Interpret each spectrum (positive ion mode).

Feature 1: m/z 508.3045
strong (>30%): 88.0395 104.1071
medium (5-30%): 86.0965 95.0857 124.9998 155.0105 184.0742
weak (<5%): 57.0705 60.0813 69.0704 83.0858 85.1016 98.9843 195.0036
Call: Tentative composition C24H47NO8P+. Class: Glycerophospholipids. Eluted at 406 s.
Peaks: 184.0742 C5H15NO4P+ | 155.0105 C3H8O5P+ | 124.9998 C2H6O4P+ | 104.1071 C5H14NO+ | 98.9843 H4O4P+ | 95.0857 C7H11+ | 88.0395 C3H6NO2+ | 86.0965 C5H12N+ | 57.0705 C4H9+

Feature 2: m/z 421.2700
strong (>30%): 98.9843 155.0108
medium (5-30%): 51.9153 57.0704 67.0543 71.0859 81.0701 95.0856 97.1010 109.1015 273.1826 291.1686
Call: Tentative composition C21H42O6P+. Eluted at 406 s.
Chance of each structure for C21H41O6P [M+H]+: CPA(18:0/0:0), CCCCCCCCCCCCCCCCCC(=O)OCC1COP(=O)(O)O1 (41%) | other (59%)
Peaks: 155.0108 C3H8O5P+ | 109.1015 C8H13+ | 98.9843 H4O4P+ | 97.1010 C7H13+ | 95.0856 C7H11+ | 81.0701 C6H9+ | 71.0859 C5H11+ | 67.0543 C5H7+ | 57.0704 C4H9+

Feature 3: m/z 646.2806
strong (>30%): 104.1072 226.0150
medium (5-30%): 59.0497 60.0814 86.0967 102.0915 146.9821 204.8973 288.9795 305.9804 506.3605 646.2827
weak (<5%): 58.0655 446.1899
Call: Low-mass fragments fit 104.1072 C5H14NO+, 86.0967 C5H12N+, 60.0814 C3H10N+, 59.0497 C3H7O+. Possible markers: 104.1072 (choline), 86.0967 (leucine or isoleucine immonium). No formula scored well. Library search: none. Eluted at 407 s.

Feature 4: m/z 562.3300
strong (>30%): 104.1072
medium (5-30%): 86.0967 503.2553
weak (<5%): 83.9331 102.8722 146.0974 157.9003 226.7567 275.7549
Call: Tentatively the lipid LPC 18:0 (C26H54NO7P, [M+K]+). Eluted at 408 s.
Peaks: 503.2553 C23H45KO7P+ (loss of C3H9N) | 104.1072 C5H14NO+ | 86.0967 C5H12N+

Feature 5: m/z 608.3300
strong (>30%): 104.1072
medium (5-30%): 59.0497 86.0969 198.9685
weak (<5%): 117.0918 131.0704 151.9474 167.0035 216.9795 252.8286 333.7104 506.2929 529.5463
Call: Low-mass fragments fit 104.1072 C5H14NO+, 86.0969 C5H12N+, 59.0497 C3H7O+. Possible markers: 104.1072 (choline). Formula candidates: C29H54NO8S2+ (86% of fragment height). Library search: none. Eluted at 408 s.

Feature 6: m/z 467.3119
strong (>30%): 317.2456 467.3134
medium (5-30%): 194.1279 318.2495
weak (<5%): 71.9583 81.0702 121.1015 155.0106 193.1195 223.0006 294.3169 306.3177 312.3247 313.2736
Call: Tentative composition C28H44NaO4+. A better scan would help confirm this. Eluted at 409 s.
Peaks: 467.3134 C28H44NaO4+ (precursor) | 317.2456 C19H34NaO2+ (loss of C9H10O2) | 313.2736 C19H37O3+ (loss of C9H7NaO) | 193.1195 C10H18NaO2+

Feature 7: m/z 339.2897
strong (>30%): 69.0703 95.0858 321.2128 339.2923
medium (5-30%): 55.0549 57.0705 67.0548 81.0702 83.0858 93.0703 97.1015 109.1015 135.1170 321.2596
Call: Low-mass fragments fit 135.1170 C10H15+, 109.1015 C8H13+, 97.1015 C7H13+, 95.0858 C7H11+, 93.0703 C7H9+, 83.0858 C6H11+, 81.0702 C6H9+, 69.0703 C5H9+, 67.0548 C5H7+, 57.0705 C4H9+, 55.0549 C4H7+. No formula scored well. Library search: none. Eluted at 410 s.

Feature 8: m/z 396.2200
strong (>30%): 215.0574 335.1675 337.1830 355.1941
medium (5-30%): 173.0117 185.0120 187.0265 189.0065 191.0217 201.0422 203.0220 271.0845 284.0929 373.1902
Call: Formula candidates: C21H34NO4S+ (71% of fragment height). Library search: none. Eluted at 412 s.

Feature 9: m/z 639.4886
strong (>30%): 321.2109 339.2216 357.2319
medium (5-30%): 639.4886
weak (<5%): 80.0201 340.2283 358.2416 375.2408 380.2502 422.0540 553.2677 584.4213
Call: Formula candidates: C43H63N2O2+ (78% of fragment height). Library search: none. Eluted at 412 s.

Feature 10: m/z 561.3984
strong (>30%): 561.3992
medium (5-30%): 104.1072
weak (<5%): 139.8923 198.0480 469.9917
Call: Tentative composition C28H58NaO9+. Another ion of the same compound would help confirm this. Eluted at 413 s.

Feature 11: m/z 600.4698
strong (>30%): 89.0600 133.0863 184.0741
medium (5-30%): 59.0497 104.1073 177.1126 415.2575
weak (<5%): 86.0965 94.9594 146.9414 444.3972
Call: Low-mass fragments fit 133.0863 C6H13O3+, 104.1073 C5H14NO+, 89.0600 C4H9O2+, 59.0497 C3H7O+. Possible markers: 133.0863 (polyethylene glycol unit), 89.0600 (polyethylene glycol unit). No formula scored well. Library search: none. Eluted at 413 s.

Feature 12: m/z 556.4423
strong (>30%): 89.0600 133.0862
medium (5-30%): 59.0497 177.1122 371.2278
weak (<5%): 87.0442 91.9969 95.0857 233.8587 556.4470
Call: Likely Octaethylene glycol monododecyl ether, CCCCCCCCCCCCOCCOCCOCCOCCOCCOCCOCCOCCO or a close isomer (C28H58O9, [M+NH4]+). Class: Organooxygen compounds. Eluted at 413 s.
Chance of each structure for C28H58O9 [M+NH4]+: Octaethylene glycol monododecyl ether, CCCCCCCCCCCCOCCOCCOCCOCCOCCOCCOCCOCCO (75%) | other (25%)
Peaks: 556.4470 C28H62NO9+ (precursor) | 371.2278 C16H35O9+ (loss of C12H27N) | 177.1122 C8H17O4+ | 133.0862 C6H13O3+ | 89.0600 C4H9O2+ | 59.0497 C3H7O+

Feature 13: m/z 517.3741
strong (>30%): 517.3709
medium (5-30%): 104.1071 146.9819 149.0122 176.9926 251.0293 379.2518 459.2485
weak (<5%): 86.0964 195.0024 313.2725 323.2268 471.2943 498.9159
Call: Low-mass fragments fit 104.1071 C5H14NO+, 86.0964 C5H12N+. Possible markers: 104.1071 (choline). No formula scored well. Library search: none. Eluted at 413 s.

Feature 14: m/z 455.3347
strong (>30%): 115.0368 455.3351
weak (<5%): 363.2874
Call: Likely formula C24H48O6 ([M+Na]+, ion C24H48NaO6+). Eluted at 414 s.
Peaks: 455.3351 C24H48NaO6+ (precursor) | 363.2874 C21H40NaO3+ (loss of C3H8O3) | 115.0368 C3H8NaO3+

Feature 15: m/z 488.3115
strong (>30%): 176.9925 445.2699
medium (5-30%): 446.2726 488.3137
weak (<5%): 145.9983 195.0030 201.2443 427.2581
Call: Probably LPE O-18:1, C23H48NO6P, as [M+Na]+. Eluted at 416 s.
Peaks: 488.3137 C23H48NNaO6P+ (precursor) | 445.2699 C21H43NaO6P+ (loss of C2H5N) | 427.2581 C21H41NaO5P+ (loss of C2H7NO) | 176.9925 C3H7NaO5P+

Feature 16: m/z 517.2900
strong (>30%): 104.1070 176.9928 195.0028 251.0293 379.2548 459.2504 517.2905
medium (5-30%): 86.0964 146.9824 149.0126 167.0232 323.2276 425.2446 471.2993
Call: Low-mass fragments fit 104.1070 C5H14NO+, 86.0964 C5H12N+. Possible markers: 104.1070 (choline). No formula scored well. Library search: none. Eluted at 416 s.

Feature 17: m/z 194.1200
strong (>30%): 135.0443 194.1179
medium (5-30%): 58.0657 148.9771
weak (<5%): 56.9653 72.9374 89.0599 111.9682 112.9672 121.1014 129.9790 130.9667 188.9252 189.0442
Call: Likely formula C11H15NO2 ([M+H]+, ion C11H16NO2+). Eluted at 417 s.
Chance of each structure for C11H15NO2 [M+H]+: Butyl 4-aminobenzoate, CCCCOC(=O)c1ccc(N)cc1 (35%) | pentyl pyridine-4-carboxylate, CCCCCOC(=O)c1ccncc1 (4%) | other (61%)
Peaks: 194.1179 C11H16NO2+ (precursor) | 135.0443 C8H7O2+ (loss of C3H9N) | 58.0657 C3H8N+ (loss of C8H8O2)

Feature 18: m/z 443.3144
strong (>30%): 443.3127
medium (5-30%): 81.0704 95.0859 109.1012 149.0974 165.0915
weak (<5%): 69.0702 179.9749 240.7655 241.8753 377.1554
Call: Low-mass fragments fit 109.1012 C8H13+, 95.0859 C7H11+, 81.0704 C6H9+, 69.0702 C5H9+. No formula scored well. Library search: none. Eluted at 419 s.

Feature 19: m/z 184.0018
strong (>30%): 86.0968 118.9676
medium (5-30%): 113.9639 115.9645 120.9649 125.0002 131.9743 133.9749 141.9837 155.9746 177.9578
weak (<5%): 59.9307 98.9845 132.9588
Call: Likely inorganic or metal-containing ion. Eluted at 419 s.

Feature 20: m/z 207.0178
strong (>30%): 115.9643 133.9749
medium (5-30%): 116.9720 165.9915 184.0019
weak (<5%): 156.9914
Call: Likely inorganic or metal-containing ion. A better scan would help confirm this. Eluted at 423 s.

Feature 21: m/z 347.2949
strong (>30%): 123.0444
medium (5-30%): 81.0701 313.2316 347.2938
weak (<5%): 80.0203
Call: Tentative composition C23H39O2+. Eluted at 424 s.
Chance of each structure for C23H38O2 [M+H]+: hexadecyl benzoate, CCCCCCCCCCCCCCCCOC(=O)c1ccccc1 (10%) | 4-[(Z)-heptadec-10-enyl]benzene-1,2-diol, CCCCCCC=CCCCCCCCCCc1ccc(O)c(O)c1 (6%) | CCCCCC=CCCCCCCCCCCc1ccc(O)c(O)c1 (in silico) (6%) | hexadecan-2-yl benzoate, CCCCCCCCCCCCCCC(C)OC(=O)c1ccccc1 (4%) | other (74%)
Peaks: 347.2938 C23H39O2+ (precursor) | 123.0444 C7H7O2+ | 81.0701 C6H9+

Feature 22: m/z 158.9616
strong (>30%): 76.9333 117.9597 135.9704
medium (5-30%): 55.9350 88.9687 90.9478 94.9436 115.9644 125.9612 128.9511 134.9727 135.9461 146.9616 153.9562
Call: Likely inorganic or metal-containing ion. Eluted at 424 s.

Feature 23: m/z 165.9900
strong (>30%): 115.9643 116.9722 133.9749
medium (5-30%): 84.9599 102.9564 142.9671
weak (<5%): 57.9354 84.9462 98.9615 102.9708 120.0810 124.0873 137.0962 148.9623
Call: Likely inorganic or metal-containing ion. Eluted at 425 s.

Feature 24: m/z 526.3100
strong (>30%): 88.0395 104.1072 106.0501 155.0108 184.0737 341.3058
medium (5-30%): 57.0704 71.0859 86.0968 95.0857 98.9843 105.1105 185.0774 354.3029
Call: Low-mass fragments fit 106.0501 C3H8NO3+, 104.1072 C5H14NO+, 95.0857 C7H11+, 88.0395 C3H6NO2+, 86.0968 C5H12N+, 71.0859 C5H11+, 57.0704 C4H9+. Possible markers: 104.1072 (choline). No formula scored well. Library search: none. Eluted at 426 s.

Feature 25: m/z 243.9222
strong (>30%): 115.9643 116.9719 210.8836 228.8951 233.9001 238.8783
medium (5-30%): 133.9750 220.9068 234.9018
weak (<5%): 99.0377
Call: Likely inorganic or metal-containing ion. Eluted at 427 s.

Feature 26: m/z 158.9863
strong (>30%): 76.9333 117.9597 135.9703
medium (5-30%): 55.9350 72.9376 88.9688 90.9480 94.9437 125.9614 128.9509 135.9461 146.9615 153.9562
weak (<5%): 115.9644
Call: Likely inorganic or metal-containing ion. Eluted at 430 s.

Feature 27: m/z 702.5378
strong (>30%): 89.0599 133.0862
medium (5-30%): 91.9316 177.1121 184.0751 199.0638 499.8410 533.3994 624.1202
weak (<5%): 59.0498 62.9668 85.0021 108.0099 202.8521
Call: Likely formula C35H72O12 ([M+NH4]+, ion C35H76NO12+). Class: Organooxygen compounds. Eluted at 431 s.
Chance of each structure for C35H72O12 [M+NH4]+: CCCCCCCCCCCCCOCCOCCOCCOCCOCCOCCOCCOCCOCCOCCOCCO (46%) | CC(C)CCCCCCCCCCOCCOCCOCCOCCOCCOCCOCCOCCOCCOCCOCCO (4%) | other (50%)
Peaks: 184.0751 C12H10NO+ | 177.1121 C8H17O4+ | 133.0862 C6H13O3+ | 89.0599 C4H9O2+ | 59.0498 C3H7O+

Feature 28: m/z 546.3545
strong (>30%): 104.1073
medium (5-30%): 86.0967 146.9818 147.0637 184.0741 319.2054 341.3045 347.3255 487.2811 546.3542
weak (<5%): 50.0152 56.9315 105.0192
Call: Likely formula C26H54NO7P ([M+Na]+, ion C26H54NNaO7P+). Class: Glycerophospholipids. Eluted at 435 s.
Peaks: 546.3542 C26H54NNaO7P+ (precursor) | 487.2811 C23H45NaO7P+ (loss of C3H9N) | 341.3045 C21H41O3+ | 319.2054 C16H32O4P+ | 146.9818 C2H5NaO4P+ | 105.0192 C3H5O4+ | 104.1073 C5H14NO+ | 86.0967 C5H12N+

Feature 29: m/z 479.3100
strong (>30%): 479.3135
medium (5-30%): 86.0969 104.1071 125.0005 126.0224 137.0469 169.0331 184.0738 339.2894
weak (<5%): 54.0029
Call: Low-mass fragments fit 104.1071 C5H14NO+, 86.0969 C5H12N+. Possible markers: 104.1071 (choline). No formula scored well. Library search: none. Eluted at 436 s.

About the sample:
Sample origin: Mus musculus
Acquired on: Q Exactive
Study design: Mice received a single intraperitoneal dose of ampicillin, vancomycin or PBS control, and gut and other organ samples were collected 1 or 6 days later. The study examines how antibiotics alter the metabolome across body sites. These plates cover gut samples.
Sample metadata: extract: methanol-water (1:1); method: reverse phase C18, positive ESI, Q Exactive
Dataset: ABX 3D Mouse Plates 1-16
Repository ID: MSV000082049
